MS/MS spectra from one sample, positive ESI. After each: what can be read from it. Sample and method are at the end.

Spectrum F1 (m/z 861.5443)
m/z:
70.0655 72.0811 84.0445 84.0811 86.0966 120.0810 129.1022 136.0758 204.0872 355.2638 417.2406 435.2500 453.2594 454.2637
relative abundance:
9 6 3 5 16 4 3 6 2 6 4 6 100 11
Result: Low-mass fragments fit 136.0758 C8H10NO+, 86.0966 C5H12N+, 72.0811 C4H10N+, 70.0655 C4H8N+. Often a marker: 86.0966 (leucine or isoleucine immonium); isomers are possible. No formula scored well. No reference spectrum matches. RT = 298 s

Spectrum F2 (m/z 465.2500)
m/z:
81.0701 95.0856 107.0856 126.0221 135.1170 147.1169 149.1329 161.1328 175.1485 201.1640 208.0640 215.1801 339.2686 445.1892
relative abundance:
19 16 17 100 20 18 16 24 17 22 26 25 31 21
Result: Low-mass fragments fit 161.1328 C12H17+, 149.1329 C11H17+, 147.1169 C11H15+, 135.1170 C10H15+, 107.0856 C8H11+, 95.0856 C7H11+, 81.0701 C6H9+. Formula candidates: C26H33N4O4+ (95% of fragment height). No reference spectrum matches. RT = 299 s

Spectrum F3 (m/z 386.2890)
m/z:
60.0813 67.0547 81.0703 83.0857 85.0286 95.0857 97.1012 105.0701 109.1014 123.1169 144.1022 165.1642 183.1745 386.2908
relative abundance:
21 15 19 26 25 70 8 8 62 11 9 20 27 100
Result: Likely formula C21H39NO5 ([M+H]+, ion C21H40NO5+). (p = 0.83). RT = 300 s.
Fragment ions: 60.0813 = C3H10N+; 67.0547 = C5H7+; 81.0703 = C6H9+; 83.0857 = C6H11+; 85.0286 = C4H5O2+; 95.0857 = C7H11+; 97.1012 = C7H13+; 105.0701 = C8H9+; 109.1014 = C8H13+; 123.1169 = C9H15+; 144.1022 = C7H14NO2+; 165.1642 = C12H21+; 183.1745 = C12H23O+; 386.2908 = C21H40NO5+ (precursor)

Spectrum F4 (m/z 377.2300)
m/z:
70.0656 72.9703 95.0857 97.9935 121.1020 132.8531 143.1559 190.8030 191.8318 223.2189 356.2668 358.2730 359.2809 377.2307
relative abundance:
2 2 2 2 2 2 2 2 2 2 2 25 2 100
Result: Tentative composition C20H34NaO5+. Another ion of the same compound would help confirm this. RT = 302 s

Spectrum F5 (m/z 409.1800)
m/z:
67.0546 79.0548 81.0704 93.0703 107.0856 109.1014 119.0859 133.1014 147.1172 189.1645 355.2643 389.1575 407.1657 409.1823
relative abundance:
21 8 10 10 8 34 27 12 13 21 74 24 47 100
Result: Low-mass fragments fit 147.1172 C11H15+, 133.1014 C10H13+, 119.0859 C9H11+, 109.1014 C8H13+, 107.0856 C8H11+, 93.0703 C7H9+, 81.0704 C6H9+, 79.0548 C6H7+, 67.0546 C5H7+. No formula scored well. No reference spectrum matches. RT = 304 s

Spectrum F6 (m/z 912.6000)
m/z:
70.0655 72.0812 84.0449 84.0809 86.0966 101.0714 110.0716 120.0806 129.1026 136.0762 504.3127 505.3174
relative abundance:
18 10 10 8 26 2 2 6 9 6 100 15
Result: Low-mass fragments fit 136.0762 C8H10NO+, 120.0806 C8H10N+, 86.0966 C5H12N+, 84.0809 C5H10N+, 84.0449 C4H6NO+, 72.0812 C4H10N+, 70.0655 C4H8N+. Often a marker: 86.0966 (leucine or isoleucine immonium), 70.0655 (proline immonium); isomers are possible. No formula scored well. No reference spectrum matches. RT = 305 s

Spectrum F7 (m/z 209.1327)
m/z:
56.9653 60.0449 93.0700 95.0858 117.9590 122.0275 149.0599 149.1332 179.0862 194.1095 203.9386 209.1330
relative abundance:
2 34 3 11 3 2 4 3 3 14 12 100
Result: Tentative composition C16H17+. A better scan would help confirm this. RT = 308 s

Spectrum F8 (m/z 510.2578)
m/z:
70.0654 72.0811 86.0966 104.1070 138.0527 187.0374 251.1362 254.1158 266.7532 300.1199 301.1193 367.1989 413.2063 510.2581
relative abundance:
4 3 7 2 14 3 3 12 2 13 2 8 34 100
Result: Likely formula C26H37N3O6 ([M+Na]+, ion C26H37N3NaO6+). (p = 0.77). RT = 309 s.
Fragment ions: 70.0654 = C4H8N+; 72.0811 = C4H10N+; 86.0966 = C5H12N+; 104.1070 = C5H14NO+; 138.0527 = C5H9NNaO2+; 187.0374 = C9H8NaO3+; 251.1362 = C11H20N2NaO3+; 254.1158 = C14H17NNaO2+; 367.1989 = C20H28N2NaO3+ (loss of C6H9NO3); 510.2581 = C26H37N3NaO6+ (precursor)

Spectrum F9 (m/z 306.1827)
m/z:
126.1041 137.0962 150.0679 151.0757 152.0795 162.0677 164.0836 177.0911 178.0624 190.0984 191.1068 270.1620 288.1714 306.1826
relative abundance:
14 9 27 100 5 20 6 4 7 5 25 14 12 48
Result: Neutral losses: H2O to 288.1714, 2 H2O to 270.1620. Low-mass fragments fit 137.0962 C9H13O+. Formula candidates: C14H29NO4P+ (88% of fragment height). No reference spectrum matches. RT = 309 s

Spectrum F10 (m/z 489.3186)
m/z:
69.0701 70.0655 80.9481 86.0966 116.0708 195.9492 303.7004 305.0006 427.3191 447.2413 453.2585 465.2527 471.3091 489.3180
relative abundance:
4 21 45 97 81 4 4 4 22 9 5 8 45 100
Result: Neutral losses: H2O to 471.3091. Low-mass fragments fit 116.0708 C5H10NO2+, 86.0966 C5H12N+, 70.0655 C4H8N+. Often a marker: 86.0966 (leucine or isoleucine immonium), 70.0655 (proline immonium); isomers are possible. No formula scored well. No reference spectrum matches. RT = 310 s

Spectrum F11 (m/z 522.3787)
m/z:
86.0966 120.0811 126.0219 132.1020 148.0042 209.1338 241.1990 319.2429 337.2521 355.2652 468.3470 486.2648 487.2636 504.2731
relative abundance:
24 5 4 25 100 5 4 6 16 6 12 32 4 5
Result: Ion formula C30H52NO6+; adduct and structure open. A better scan would help confirm this. RT = 310 s

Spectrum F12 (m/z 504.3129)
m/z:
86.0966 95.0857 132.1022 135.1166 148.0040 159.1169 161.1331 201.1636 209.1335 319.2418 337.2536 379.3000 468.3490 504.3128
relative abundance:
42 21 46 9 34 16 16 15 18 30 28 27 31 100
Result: Low-mass fragments fit 161.1331 C12H17+, 159.1169 C12H15+, 135.1166 C10H15+, 132.1022 C6H14NO2+, 95.0857 C7H11+, 86.0966 C5H12N+. Often a marker: 86.0966 (leucine or isoleucine immonium); isomers are possible. No formula scored well. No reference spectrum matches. RT = 312 s

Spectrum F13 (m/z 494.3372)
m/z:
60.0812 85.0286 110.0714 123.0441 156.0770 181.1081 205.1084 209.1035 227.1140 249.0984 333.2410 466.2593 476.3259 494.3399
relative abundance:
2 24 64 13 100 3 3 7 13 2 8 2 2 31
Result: Low-mass fragments fit 156.0770 C6H10N3O2+, 123.0441 C7H7O2+, 110.0714 C5H8N3+, 85.0286 C4H5O2+. Often a marker: 110.0714 (histidine immonium), 85.0286 (the acylcarnitine marker); isomers are possible. No formula scored well. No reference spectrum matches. RT = 314 s

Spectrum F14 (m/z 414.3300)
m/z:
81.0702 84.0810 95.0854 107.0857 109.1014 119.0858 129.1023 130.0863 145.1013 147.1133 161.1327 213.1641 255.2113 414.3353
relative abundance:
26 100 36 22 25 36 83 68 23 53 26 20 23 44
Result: Low-mass fragments fit 161.1327 C12H17+, 147.1133 C6H15N2O2+, 145.1013 C11H13+, 130.0863 C6H12NO2+, 119.0858 C9H11+, 109.1014 C8H13+, 107.0857 C8H11+, 95.0854 C7H11+, 84.0810 C5H10N+, 81.0702 C6H9+. Often a marker: 84.0810 (lysine or pipecolate immonium); isomers are possible. No formula scored well. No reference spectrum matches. RT = 315 s

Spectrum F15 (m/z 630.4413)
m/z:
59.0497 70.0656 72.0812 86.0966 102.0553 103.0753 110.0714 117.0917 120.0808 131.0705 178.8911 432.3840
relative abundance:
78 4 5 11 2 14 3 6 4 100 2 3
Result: Tentative composition C30H64NO12+. (p = 0.57). RT = 316 s.
Fragment ions: 59.0497 = C3H7O+; 103.0753 = C5H11O2+; 117.0917 = C6H13O2+; 131.0705 = C6H11O3+
Possible structures for C30H60O12 [M+NH4]+ (probability): CC(O)COC(C)COC(C)COC(C)COC(C)COC(C)COC(C)COC(C)COC(C)COC(C)C(=O)O (in silico) (0.07); CC(O)COC(C)COC(C)COC(C)COC(C)COC(C)COC(C)COC(C)COC(C)COCCC(=O)O (0.04); something else (0.89)

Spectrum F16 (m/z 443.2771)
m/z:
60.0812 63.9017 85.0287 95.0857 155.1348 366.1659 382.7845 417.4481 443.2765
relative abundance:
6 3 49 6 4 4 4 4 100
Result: Tentative composition C25H40NaO5+. A better scan would help confirm this. (p = 0.77). RT = 317 s.
Fragment ions: 85.0287 = C4H5O2+; 95.0857 = C7H11+; 443.2765 = C25H40NaO5+ (precursor)

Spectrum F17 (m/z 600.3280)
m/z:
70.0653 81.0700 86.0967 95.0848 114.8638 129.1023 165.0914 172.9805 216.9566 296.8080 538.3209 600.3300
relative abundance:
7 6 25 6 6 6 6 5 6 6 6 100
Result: Low-mass fragments fit 86.0967 C5H12N+, 81.0700 C6H9+, 70.0653 C4H8N+. Often a marker: 86.0967 (leucine or isoleucine immonium), 70.0653 (proline immonium); isomers are possible. No formula scored well. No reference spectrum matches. RT = 317 s

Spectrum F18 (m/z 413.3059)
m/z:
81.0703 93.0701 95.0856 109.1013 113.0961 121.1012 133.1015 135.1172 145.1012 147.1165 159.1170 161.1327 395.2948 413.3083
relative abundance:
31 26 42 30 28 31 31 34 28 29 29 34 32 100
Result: Neutral losses: H2O to 395.2948. Low-mass fragments fit 161.1327 C12H17+, 159.1170 C12H15+, 147.1165 C11H15+, 145.1012 C11H13+, 135.1172 C10H15+, 133.1015 C10H13+, 121.1012 C9H13+, 113.0961 C7H13O+, 109.1013 C8H13+, 95.0856 C7H11+, 93.0701 C7H9+, 81.0703 C6H9+. No formula scored well. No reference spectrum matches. RT = 318 s

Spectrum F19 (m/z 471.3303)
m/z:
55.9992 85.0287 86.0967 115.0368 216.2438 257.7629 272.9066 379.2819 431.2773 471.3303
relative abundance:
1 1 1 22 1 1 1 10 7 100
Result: Likely formula C24H48O7 ([M+Na]+, ion C24H48NaO7+). (p = 0.73). RT = 318 s.
Fragment ions: 85.0287 = C4H5O2+; 115.0368 = C3H8NaO3+; 379.2819 = C21H40NaO4+ (loss of C3H8O3); 471.3303 = C24H48NaO7+ (precursor)

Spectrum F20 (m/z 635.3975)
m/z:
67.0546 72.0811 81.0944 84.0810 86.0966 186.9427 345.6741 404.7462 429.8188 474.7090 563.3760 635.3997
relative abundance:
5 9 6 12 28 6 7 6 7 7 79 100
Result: Low-mass fragments fit 86.0966 C5H12N+, 84.0810 C5H10N+, 72.0811 C4H10N+, 67.0546 C5H7+. Often a marker: 86.0966 (leucine or isoleucine immonium), 84.0810 (lysine or pipecolate immonium); isomers are possible. No formula scored well. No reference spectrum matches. RT = 319 s

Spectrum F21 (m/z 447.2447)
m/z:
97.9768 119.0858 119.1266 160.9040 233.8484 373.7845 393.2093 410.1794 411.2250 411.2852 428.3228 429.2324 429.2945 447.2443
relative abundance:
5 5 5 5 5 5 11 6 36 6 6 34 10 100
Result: Neutral losses: 2 H2O to 411.2250. Low-mass fragments fit 119.0858 C9H11+. No formula scored well. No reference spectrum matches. RT = 319 s

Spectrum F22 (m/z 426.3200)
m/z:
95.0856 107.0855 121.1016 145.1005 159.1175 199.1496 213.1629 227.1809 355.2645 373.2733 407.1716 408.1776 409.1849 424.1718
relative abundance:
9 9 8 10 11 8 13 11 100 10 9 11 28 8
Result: Likely cholic acid, CC(CCC(=O)O)C1CCC2C3C(O)CC4CC(O)CCC4(C)C3CC(O)C12C or a close isomer (C24H40O5, [M+NH4]+). Class: Steroids and steroid derivatives. (p = 0.82). RT = 320 s.
Fragment ions: 95.0856 = C7H11+; 107.0855 = C8H11+; 121.1016 = C9H13+; 145.1005 = C11H13+; 159.1175 = C12H15+; 355.2645 = C24H35O2+ (loss of H9NO3); 373.2733 = C24H37O3+ (loss of 2 H2O + NH3)
Possible structures for C24H40O5 [M+NH4]+ (probability): cholic acid, CC(CCC(=O)O)C1CCC2C3C(O)CC4CC(O)CCC4(C)C3CC(O)C12C (0.37); 6a,12a-Dihydroxylithocholic acid, CC(CCC(=O)O)C1CCC2C3CC(O)C4CC(O)CCC4(C)C3CC(O)C12C (0.05); avicholic acid, CC(CCC(=O)O)C1C(O)CC2C3C(O)CC4CC(O)CCC4(C)C3CCC21C (0.04); something else (0.54)

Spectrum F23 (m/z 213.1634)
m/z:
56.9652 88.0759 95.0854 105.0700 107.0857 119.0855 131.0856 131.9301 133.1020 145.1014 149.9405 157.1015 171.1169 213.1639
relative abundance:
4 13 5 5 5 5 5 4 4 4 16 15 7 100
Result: Ion formula C16H21+; adduct and structure open. (p = 0.99). RT = 320 s.
Fragment ions: 95.0854 = C7H11+ (loss of C9H10); 105.0700 = C8H9+ (loss of C8H12); 107.0857 = C8H11+ (loss of C8H10); 119.0855 = C9H11+ (loss of C7H10); 131.0856 = C10H11+ (loss of C6H10); 133.1020 = C10H13+ (loss of C6H8); 145.1014 = C11H13+ (loss of C5H8); 157.1015 = C12H13+ (loss of C4H8); 171.1169 = C13H15+ (loss of C3H6); 213.1639 = C16H21+ (precursor)
Possible structures for C16H22O [M+H-H2O]+ (probability): 1,1,4a-trimethyl-3,4,9,9a-tetrahydro-2H-fluoren-9-ol, CC1(C)CCCC2(C)c3ccccc3C(O)C12 (0.05); 1,4a-dimethyl-2,3,4,9,10,10a-hexahydrophenanthren-1-ol, CC1(O)CCCC2(C)c3ccccc3CCC12 (0.05); 2,4a-dimethyl-1,3,4,9,10,10a-hexahydrophenanthren-2-ol, CC1(O)CCC2(C)c3ccccc3CCC2C1 (0.05); something else (0.85)

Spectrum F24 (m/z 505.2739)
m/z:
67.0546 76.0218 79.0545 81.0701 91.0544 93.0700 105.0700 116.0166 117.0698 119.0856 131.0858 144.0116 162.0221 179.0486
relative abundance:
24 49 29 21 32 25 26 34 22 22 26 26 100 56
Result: Tentative composition C27H41N2O5S+. (p = 0.64). RT = 324 s.
Fragment ions: 67.0546 = C5H7+; 76.0218 = C2H6NS+; 79.0545 = C6H7+; 81.0701 = C6H9+; 91.0544 = C7H7+; 93.0700 = C7H9+; 105.0700 = C8H9+; 116.0166 = C4H6NOS+; 117.0698 = C9H9+; 119.0856 = C9H11+; 131.0858 = C10H11+; 144.0116 = C5H6NO2S+; 162.0221 = C5H8NO3S+

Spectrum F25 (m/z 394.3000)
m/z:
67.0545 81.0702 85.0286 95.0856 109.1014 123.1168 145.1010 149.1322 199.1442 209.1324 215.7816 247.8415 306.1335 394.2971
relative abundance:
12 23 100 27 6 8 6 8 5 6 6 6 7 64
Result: Low-mass fragments fit 149.1322 C11H17+, 145.1010 C11H13+, 123.1168 C9H15+, 109.1014 C8H13+, 95.0856 C7H11+, 85.0286 C4H5O2+, 81.0702 C6H9+, 67.0545 C5H7+. No formula scored well. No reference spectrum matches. RT = 325 s

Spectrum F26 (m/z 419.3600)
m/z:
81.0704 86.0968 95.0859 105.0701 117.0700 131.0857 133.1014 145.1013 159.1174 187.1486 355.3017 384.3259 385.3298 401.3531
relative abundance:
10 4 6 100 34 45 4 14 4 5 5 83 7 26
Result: Low-mass fragments fit 145.1013 C11H13+, 131.0857 C10H11+, 117.0700 C9H9+, 105.0701 C8H9+, 95.0859 C7H11+, 81.0704 C6H9+. No formula scored well. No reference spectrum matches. RT = 326 s

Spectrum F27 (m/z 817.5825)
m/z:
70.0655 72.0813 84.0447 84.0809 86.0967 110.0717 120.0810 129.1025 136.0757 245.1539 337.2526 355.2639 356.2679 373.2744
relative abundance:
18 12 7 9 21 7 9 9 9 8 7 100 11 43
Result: Low-mass fragments fit 136.0757 C8H10NO+, 120.0810 C8H10N+, 110.0717 C5H8N3+, 86.0967 C5H12N+, 84.0809 C5H10N+, 84.0447 C4H6NO+, 72.0813 C4H10N+, 70.0655 C4H8N+. Often a marker: 86.0967 (leucine or isoleucine immonium), 70.0655 (proline immonium); isomers are possible. No formula scored well. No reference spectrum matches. RT = 329 s

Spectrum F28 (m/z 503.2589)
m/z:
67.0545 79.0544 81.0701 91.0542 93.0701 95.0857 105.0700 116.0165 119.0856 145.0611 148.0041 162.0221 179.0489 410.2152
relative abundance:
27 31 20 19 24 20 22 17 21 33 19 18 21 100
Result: Low-mass fragments fit 145.0611 C5H9N2O3+, 119.0856 C9H11+, 105.0700 C8H9+, 95.0857 C7H11+, 93.0701 C7H9+, 91.0542 C7H7+, 81.0701 C6H9+, 79.0544 C6H7+, 67.0545 C5H7+. Often a marker: 91.0542 (benzyl or tropylium); isomers are possible. No formula scored well. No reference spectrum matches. RT = 329 s

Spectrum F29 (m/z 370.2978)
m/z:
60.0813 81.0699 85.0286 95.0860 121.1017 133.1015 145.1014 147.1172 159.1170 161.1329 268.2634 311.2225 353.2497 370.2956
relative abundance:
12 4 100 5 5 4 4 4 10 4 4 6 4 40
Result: Low-mass fragments fit 159.1170 C12H15+, 85.0286 C4H5O2+, 60.0813 C3H10N+. Often a marker: 85.0286 (the acylcarnitine marker); isomers are possible. No formula scored well. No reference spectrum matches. RT = 330 s

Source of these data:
Species: Mus musculus
Instrument: Q Exactive
Sample: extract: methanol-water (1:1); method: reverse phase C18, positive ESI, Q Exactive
Title: ABX 3D Mouse Plates 1-16
